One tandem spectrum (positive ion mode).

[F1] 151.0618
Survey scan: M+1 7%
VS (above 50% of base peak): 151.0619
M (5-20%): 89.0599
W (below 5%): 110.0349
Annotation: Tentative composition C6H7N4O+. Retention time: 276 s. Collision energy 30.

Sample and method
Species: Homo sapiens
Acquired on: Thermo Q Exactive Plus Orbitrap
Method: HILIC, positive mode
Time: time point 7
Material: jejunum lumen supernatant
This injection: factor: Time point 7
Study: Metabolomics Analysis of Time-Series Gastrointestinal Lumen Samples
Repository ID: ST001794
